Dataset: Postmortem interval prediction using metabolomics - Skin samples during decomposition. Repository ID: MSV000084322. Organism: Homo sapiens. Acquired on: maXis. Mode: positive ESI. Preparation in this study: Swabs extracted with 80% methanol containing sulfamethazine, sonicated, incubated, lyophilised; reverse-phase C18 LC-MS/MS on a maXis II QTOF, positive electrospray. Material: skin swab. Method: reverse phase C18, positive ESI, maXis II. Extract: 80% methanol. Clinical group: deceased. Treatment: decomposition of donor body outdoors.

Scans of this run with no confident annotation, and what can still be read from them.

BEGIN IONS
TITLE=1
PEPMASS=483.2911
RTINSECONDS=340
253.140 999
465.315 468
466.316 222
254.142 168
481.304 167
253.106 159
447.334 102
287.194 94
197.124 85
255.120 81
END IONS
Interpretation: Best ion formula, uncertain: C24H44NaO8+. A better scan would help confirm this.

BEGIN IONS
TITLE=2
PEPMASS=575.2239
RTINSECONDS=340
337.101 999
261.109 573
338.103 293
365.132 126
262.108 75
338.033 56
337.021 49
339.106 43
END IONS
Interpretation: Best ion formula, uncertain: C31H36NaO9+.

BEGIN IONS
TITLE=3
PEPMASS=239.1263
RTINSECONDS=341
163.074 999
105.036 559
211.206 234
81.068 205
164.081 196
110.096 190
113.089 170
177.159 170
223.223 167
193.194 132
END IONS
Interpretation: The ion is C13H19O4+. A better scan would help confirm this. Some main peaks are unassigned, so the spectrum may be mixed.

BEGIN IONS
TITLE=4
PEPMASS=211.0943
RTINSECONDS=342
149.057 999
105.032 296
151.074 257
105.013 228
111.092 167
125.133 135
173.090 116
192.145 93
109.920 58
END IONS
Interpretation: Precursor loses C2H4O2 to 151.074. The ion is C11H15O4+. A better scan would help confirm this. Some main peaks are unassigned, so the spectrum may be mixed.

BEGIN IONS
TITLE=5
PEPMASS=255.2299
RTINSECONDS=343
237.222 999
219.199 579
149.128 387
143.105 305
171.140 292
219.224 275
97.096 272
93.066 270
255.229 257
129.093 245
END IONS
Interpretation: Precursor loses H2O to 237.222. Best ion formula, uncertain: C16H31O2+. Some main peaks are unassigned, so the spectrum may be mixed.

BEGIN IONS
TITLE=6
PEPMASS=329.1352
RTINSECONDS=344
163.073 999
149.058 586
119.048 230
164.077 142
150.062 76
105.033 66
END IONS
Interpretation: Best ion formula, uncertain: C19H21O5+. A better scan would help confirm this. Some main peaks are unassigned, so the spectrum may be mixed.

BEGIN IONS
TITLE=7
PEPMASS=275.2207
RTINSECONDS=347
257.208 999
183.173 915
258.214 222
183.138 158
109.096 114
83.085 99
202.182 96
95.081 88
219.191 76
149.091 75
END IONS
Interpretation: Best ion formula, uncertain: C15H31O4+. A better scan would help confirm this.

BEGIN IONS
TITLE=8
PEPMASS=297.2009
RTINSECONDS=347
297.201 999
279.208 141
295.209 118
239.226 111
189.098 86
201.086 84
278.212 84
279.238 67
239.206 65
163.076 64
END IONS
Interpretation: The ion is C15H30NaO4+. Another ion of the same compound would help confirm this.

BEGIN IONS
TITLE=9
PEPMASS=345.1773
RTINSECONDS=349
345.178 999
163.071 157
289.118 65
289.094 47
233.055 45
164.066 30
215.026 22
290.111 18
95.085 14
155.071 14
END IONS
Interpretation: Precursor loses C4H8 to 289.118. C19H25N2O4+; most likely C19H24N2O4 as [M+H]+. No structure assigned. A better scan would help confirm this.

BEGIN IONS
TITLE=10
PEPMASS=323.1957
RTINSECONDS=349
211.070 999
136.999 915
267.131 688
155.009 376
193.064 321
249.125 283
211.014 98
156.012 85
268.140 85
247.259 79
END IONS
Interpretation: Best ion formula, uncertain: C15H32O5P+. Likely class: Organic phosphonic acids and derivatives. A better scan would help confirm this.

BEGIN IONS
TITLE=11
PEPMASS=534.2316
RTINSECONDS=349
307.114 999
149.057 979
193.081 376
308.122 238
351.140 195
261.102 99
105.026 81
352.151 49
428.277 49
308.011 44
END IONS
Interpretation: Best ion formula, uncertain: C27H36NO10+. Another ion of the same compound would help confirm this. Some main peaks are unassigned, so the spectrum may be mixed.

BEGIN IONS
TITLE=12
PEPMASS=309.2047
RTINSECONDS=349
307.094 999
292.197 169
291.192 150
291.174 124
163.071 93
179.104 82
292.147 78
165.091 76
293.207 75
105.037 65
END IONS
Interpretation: Best ion formula, uncertain: C18H29O4+. A better scan would help confirm this. Some main peaks are unassigned, so the spectrum may be mixed.

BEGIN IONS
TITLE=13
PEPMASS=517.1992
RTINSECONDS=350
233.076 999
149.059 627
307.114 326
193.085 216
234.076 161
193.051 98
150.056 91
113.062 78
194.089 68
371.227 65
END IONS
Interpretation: Best ion formula, uncertain: C27H33O10+. A better scan would help confirm this. Some main peaks are unassigned, so the spectrum may be mixed.

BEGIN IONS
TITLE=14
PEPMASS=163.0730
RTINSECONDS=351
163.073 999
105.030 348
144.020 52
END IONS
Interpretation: Best ion formula, uncertain: C10H11O2+. A better scan would help confirm this.

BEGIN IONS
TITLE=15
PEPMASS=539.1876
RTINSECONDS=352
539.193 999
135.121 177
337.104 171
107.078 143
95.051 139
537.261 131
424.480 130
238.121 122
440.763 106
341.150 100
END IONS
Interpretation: Best ion formula, uncertain: C27H32NaO10+. Another ion of the same compound would help confirm this.

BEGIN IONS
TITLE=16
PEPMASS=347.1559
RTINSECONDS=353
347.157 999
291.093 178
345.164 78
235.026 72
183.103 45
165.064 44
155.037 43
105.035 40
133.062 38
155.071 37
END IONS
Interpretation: Precursor loses C4H8 to 291.093. Best ion formula, uncertain: C14H29NaO6P+. Another ion of the same compound would help confirm this.

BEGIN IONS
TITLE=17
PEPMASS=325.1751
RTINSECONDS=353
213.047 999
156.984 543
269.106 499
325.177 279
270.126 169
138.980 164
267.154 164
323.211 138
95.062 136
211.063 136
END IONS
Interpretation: Best ion formula, uncertain: C14H30O6P+. A better scan would help confirm this. Some main peaks are unassigned, so the spectrum may be mixed.

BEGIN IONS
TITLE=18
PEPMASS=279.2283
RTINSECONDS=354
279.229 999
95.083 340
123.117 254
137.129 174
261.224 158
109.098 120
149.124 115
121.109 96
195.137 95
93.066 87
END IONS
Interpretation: The ion is C18H31O2+. A better scan would help confirm this.

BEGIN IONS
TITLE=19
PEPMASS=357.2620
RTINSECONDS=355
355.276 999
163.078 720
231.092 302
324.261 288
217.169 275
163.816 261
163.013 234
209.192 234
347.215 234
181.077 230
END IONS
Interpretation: Best ion formula, uncertain: C20H37O5+. A better scan would help confirm this. Some main peaks are unassigned, so the spectrum may be mixed.

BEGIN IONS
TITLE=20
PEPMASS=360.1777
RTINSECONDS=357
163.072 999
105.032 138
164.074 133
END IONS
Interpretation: The ion is C20H26NO5+. A better scan would help confirm this. Some main peaks are unassigned, so the spectrum may be mixed.

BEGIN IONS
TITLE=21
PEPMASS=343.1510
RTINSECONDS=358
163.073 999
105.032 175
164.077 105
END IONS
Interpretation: The ion is C20H23O5+. A better scan would help confirm this. Some main peaks are unassigned, so the spectrum may be mixed.

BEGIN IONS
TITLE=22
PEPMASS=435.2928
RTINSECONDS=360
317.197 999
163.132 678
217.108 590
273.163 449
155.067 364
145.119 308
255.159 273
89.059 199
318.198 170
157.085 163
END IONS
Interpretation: [M+H]+ of C22H42O8; best candidate, uncertain: Bis[2-(2-butoxyethoxy)ethyl] hexandioate, CCCCOCCOCCOC(=O)CCCCC(=O)OCCOCCOCCCC.
Possible structures for C22H42O8 [M+H]+ (probability): 64% Bis[2-(2-butoxyethoxy)ethyl] hexandioate, CCCCOCCOCCOC(=O)CCCCC(=O)OCCOCCOCCCC; 8% bis[2-[2-(2-methylpropoxy)ethoxy]ethyl] hexanedioate, CC(C)COCCOCCOC(=O)CCCCC(=O)OCCOCCOCC(C)C; 4% bis[2-(2-butoxyethoxy)ethyl] 2-propylpropanedioate, CCCCOCCOCCOC(=O)C(CCC)C(=O)OCCOCCOCCCC; 3% bis[2-(2-butoxyethoxy)ethyl] 3-methylpentanedioate, CCCCOCCOCCOC(=O)CC(C)CC(=O)OCCOCCOCCCC; 21% not listed

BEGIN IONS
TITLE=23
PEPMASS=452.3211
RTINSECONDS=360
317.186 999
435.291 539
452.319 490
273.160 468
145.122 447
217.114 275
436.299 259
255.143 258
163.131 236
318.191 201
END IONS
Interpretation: The ion is C22H46NO8+. Another ion of the same compound would help confirm this.

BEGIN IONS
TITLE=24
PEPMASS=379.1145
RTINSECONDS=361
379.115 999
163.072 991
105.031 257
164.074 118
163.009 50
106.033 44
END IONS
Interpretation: C20H20NaO6+; most likely C20H20O6 as [M+Na]+. No structure assigned. Likely class: Benzene and substituted derivatives.
Possible structures for C20H20O6 [M+Na]+ (probability): 6% CC(COC(=O)C(C)OC(=O)c1ccccc1)OC(=O)c1ccccc1 (in silico); 4% CC(COC(=O)c1ccccc1)OC(=O)C(C)OC(=O)c1ccccc1 (in silico); 90% not listed

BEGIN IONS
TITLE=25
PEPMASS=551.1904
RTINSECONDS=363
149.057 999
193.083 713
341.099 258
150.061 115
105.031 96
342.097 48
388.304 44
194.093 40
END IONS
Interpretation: Best ion formula, uncertain: C30H31O10+. Another ion of the same compound would help confirm this. Some main peaks are unassigned, so the spectrum may be mixed.

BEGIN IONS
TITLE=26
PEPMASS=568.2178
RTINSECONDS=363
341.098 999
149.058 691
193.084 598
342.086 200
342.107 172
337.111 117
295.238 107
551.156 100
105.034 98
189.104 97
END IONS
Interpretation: The ion is C30H34NO10+. A better scan would help confirm this. Some main peaks are unassigned, so the spectrum may be mixed.

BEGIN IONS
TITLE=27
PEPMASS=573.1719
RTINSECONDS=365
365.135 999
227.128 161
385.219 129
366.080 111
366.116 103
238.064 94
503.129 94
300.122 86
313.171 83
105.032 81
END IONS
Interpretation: C30H30NaO10+; most likely C30H30O10 as [M+Na]+. No structure assigned. A better scan would help confirm this.
Possible structures for C30H30O10 [M+Na]+ (probability): 13% O=C(OCCOCCOC(=O)c1ccccc1C(=O)OCCOCCOC(=O)c1ccccc1)c1ccccc1 (in silico); 87% not listed

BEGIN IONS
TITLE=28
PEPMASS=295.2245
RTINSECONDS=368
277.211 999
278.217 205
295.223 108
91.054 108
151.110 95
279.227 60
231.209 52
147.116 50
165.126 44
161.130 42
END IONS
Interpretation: Best ion formula, uncertain: C18H31O3+.

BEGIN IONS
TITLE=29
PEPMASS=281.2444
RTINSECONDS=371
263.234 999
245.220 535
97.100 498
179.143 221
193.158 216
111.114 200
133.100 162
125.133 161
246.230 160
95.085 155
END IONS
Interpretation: Precursor loses H2O to 263.234. The ion is C18H33O2+.

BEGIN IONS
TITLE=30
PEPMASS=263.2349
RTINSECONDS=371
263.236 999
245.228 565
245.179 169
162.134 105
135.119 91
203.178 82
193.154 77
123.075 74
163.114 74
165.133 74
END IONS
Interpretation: Best ion formula, uncertain: C18H31O+.
